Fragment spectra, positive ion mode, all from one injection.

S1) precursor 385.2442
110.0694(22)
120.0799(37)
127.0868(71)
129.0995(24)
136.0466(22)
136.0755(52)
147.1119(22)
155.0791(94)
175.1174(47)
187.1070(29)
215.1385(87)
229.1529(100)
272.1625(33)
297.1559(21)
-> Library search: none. Formula: undetermined. Retention 167 s.

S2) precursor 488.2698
120.0822(25)
159.0759(83) <C6H11N2O3+>
183.1109(24)
187.0707(100) <C7H11N2O4+>
188.0748(22)
189.1248(33)
197.1279(32) <C10H17N2O2+>
199.1821(28)
201.1229(39) <C9H17N2O3+>
215.1362(19)
229.1214(29) <C15H17O2+>
243.1301(34) <C6H19N4O6+>
244.0888(19)
300.1541(45) <C13H22N3O5+>
-> Best ion formula, uncertain: C21H38N5O8+. The call may need more than this one scan. (p = 0.53). Retention 163 s.

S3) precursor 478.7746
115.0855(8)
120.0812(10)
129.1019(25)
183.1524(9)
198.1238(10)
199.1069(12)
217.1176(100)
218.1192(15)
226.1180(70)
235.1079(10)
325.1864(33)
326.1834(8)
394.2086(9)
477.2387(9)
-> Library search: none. Formula: undetermined. By mass alone: 120.0812 C8H10N+, 115.0855 C5H11N2O+. Retention 181 s.

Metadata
Source given for the study: animalia
MS platform: maXis
Preparation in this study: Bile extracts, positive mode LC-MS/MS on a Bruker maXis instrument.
Material: bile
Method: positive mode LC-MS/MS, maXis
Project: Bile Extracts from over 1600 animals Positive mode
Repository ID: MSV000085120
